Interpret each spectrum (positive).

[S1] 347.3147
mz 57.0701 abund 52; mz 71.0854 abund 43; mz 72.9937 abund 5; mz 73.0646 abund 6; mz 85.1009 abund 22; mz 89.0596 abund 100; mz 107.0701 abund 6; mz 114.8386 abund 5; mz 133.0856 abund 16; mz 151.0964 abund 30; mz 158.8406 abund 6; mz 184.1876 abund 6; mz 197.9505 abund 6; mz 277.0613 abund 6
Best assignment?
[M+H]+ of C20H42O4; probably 2-[2-(2-tetradecoxyethoxy)ethoxy]ethanol, CCCCCCCCCCCCCCOCCOCCOCCO or a near isomer. Class: Organooxygen compounds. RT 8.9 min.
Annotated peaks: 151.0964: C6H15O4+ | 107.0701: C4H11O3+ | 85.1009: C6H13+ | 73.0646: C4H9O+ | 71.0854: C5H11+ | 57.0701: C4H9+
Ranked candidates for C20H42O4 [M+H]+: 2-[2-(2-tetradecoxyethoxy)ethoxy]ethanol, CCCCCCCCCCCCCCOCCOCCOCCO, p=70% | other, p=30%

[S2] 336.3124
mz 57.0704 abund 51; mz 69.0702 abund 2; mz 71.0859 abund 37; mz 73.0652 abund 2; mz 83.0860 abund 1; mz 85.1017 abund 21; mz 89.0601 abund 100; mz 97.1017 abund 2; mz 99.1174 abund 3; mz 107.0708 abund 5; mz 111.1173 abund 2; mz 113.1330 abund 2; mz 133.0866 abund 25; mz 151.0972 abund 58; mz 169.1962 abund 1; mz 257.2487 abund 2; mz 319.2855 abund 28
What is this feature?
[M+NH4]+ of C18H38O4; probably Triethylene Glycol Monododecyl Ether, CCCCCCCCCCCCOCCOCCOCCO or a near isomer. Class: Organooxygen compounds. RT 8.2 min.
Annotated peaks: 319.2855: C18H39O4+ (loss of NH3) | 151.0972: C6H15O4+ | 107.0708: C4H11O3+ | 85.1017: C6H13+ | 71.0859: C5H11+ | 57.0704: C4H9+
Ranked candidates for C18H38O4 [M+NH4]+: Triethylene Glycol Monododecyl Ether, CCCCCCCCCCCCOCCOCCOCCO, p=79% | 2-[2-[2-(10-methylundecoxy)ethoxy]ethoxy]ethanol, CC(C)CCCCCCCCCOCCOCCOCCO, p=3% | other, p=18%

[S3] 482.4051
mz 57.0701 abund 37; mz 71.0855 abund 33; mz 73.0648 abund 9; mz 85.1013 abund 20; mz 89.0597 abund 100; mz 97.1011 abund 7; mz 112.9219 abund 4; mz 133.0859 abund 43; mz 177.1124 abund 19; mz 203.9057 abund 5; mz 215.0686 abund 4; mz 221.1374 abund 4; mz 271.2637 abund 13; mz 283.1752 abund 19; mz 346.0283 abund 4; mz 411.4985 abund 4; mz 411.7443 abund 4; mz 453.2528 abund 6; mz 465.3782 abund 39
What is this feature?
Tentative composition C25H56NO7+. This spectrum alone may not be enough to confirm it. RT 8.6 min.
Annotated peaks: 465.3782: C25H53O7+ (loss of NH3) | 283.1752: C12H27O7+ | 97.1011: C7H13+ | 85.1013: C6H13+ | 73.0648: C4H9O+ | 71.0855: C5H11+ | 57.0701: C4H9+
Ranked candidates for C25H52O7 [M+NH4]+: CCCCCCCCCCCCCOCCOCCOCCOCCOCCOCCO, p=20% | other, p=80%

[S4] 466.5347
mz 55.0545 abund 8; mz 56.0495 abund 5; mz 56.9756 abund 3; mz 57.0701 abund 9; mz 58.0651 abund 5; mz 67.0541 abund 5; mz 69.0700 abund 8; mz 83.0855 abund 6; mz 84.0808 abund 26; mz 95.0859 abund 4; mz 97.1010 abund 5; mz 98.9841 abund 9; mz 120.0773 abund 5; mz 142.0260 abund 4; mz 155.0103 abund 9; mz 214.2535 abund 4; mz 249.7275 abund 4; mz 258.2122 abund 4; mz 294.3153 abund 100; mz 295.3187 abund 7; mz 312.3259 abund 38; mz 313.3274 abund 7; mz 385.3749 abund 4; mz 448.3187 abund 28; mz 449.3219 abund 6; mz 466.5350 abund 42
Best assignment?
Small ions: 97.1010 C7H13+, 84.0808 C5H10N+, 83.0855 C6H11+, 69.0700 C5H9+, 57.0701 C4H9+, 56.0495 C3H6N+, 55.0545 C4H7+. RT 8.4 min.

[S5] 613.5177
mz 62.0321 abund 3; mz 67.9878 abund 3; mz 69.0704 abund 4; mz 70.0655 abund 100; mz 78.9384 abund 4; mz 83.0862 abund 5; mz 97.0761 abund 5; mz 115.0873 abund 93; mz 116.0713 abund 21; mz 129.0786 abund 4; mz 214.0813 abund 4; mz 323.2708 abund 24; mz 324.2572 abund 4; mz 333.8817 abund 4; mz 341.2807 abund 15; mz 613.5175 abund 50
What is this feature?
Likely formula C35H68N2O6 ([M+H]+, ion C35H69N2O6+). Class: Carboxylic acids and derivatives. RT 8.2 min.
Annotated peaks: 613.5175: C35H69N2O6+ (precursor) | 341.2807: C19H37N2O3+ | 323.2708: C19H35N2O2+ | 116.0713: C5H10NO2+ | 115.0873: C5H11N2O+ | 97.0761: C5H9N2+ | 83.0862: C6H11+ | 70.0655: C4H8N+ | 69.0704: C5H9+
Ranked candidates for C35H68N2O6 [M+H]+: CCCCCCCCCCCCCC(O)CC(=O)OC(CCCCCCCCCCC)CC(=O)NC(CCCN)C(=O)O (in silico), p=13% | CC(C)CCCCCCCCCCC(O)CC(=O)OC(CCCCCCCCC(C)C)CC(=O)NC(CCCN)C(=O)O (in silico), p=7% | other, p=80%

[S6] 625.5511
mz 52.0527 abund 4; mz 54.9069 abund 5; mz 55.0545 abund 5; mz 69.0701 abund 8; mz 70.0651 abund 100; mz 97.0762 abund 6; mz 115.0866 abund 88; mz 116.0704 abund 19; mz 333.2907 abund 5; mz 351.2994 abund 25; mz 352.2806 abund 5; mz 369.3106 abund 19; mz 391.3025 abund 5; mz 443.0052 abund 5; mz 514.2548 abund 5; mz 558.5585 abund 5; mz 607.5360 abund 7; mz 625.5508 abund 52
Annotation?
Tentatively CCCCCCCCCCCCCCCC(=O)OC(CCCCCCCCCCCCC)CC(=O)NC(CCCN)C(=O)O or a related isomer (C37H72N2O5, [M+H]+). Class: Carboxylic acids and derivatives. RT 8.6 min.
Annotated peaks: 625.5508: C37H73N2O5+ (precursor) | 369.3106: C21H41N2O3+ | 351.2994: C21H39N2O2+ | 333.2907: C21H37N2O+ | 116.0704: C5H10NO2+ | 115.0866: C5H11N2O+ | 97.0762: C5H9N2+ | 70.0651: C4H8N+ | 69.0701: C5H9+ | 55.0545: C4H7+
Ranked candidates for C37H72N2O5 [M+H]+: CCCCCCCCCCCCCCCC(=O)OC(CCCCCCCCCCCCC)CC(=O)NC(CCCN)C(=O)O, p=42% | CCCCCCCCCCCCCCCC(=O)OC(CCCCCCCC)CCCCCCC(=O)NC(CCCN)C(=O)O, p=4% | other, p=54%

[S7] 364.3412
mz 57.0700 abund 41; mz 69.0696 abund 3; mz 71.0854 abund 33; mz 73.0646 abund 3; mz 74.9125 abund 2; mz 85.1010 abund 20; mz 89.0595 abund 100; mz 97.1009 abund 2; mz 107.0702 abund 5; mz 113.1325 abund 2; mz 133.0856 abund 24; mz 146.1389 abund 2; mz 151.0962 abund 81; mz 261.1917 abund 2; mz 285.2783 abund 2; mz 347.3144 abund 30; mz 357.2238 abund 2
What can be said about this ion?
Tentatively 2-[2-(2-tetradecoxyethoxy)ethoxy]ethanol, CCCCCCCCCCCCCCOCCOCCOCCO or a related isomer (C20H42O4, [M+NH4]+). Class: Organooxygen compounds. RT 8.9 min.
Annotated peaks: 347.3144: C20H43O4+ (loss of NH3) | 151.0962: C6H15O4+ | 107.0702: C4H11O3+ | 85.1010: C6H13+ | 71.0854: C5H11+ | 57.0700: C4H9+
Ranked candidates for C20H42O4 [M+NH4]+: 2-[2-(2-tetradecoxyethoxy)ethoxy]ethanol, CCCCCCCCCCCCCCOCCOCCOCCO, p=70% | other, p=30%

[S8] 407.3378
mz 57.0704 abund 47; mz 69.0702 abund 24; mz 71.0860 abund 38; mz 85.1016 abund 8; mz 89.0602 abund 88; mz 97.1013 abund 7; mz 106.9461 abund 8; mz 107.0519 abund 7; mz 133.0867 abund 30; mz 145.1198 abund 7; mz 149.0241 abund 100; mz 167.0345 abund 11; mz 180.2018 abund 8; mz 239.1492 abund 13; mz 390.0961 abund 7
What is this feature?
[M+H]+ of C22H46O6; probably Laureth-5, CCCCCCCCCCCCOCCOCCOCCOCCOCCO or a near isomer. Class: Organooxygen compounds. RT 8.3 min.
Annotated peaks: 239.1492: C10H23O6+ | 97.1013: C7H13+ | 85.1016: C6H13+ | 71.0860: C5H11+ | 69.0702: C5H9+ | 57.0704: C4H9+
Ranked candidates for C22H46O6 [M+H]+: Laureth-5, CCCCCCCCCCCCOCCOCCOCCOCCOCCO, p=82% | other, p=18%

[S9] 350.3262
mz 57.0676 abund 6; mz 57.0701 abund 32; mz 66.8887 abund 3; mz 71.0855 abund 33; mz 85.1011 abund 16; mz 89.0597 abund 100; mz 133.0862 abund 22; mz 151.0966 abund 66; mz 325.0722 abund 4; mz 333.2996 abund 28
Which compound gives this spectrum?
Tentatively 2-[2-(2-tridecoxyethoxy)ethoxy]ethanol, CCCCCCCCCCCCCOCCOCCOCCO or a related isomer (C19H40O4, [M+NH4]+). Class: Organooxygen compounds. RT 8.6 min.
Annotated peaks: 333.2996: C19H41O4+ (loss of NH3) | 151.0966: C6H15O4+ | 85.1011: C6H13+ | 71.0855: C5H11+ | 57.0701: C4H9+
Ranked candidates for C19H40O4 [M+NH4]+: 2-[2-(2-tridecoxyethoxy)ethoxy]ethanol, CCCCCCCCCCCCCOCCOCCOCCO, p=57% | 2-[2-[2-(11-methyldodecoxy)ethoxy]ethoxy]ethanol, CC(C)CCCCCCCCCCOCCOCCOCCO, p=7% | other, p=36%

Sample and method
Sample origin: Homo sapiens
MS platform: Q Exactive
Run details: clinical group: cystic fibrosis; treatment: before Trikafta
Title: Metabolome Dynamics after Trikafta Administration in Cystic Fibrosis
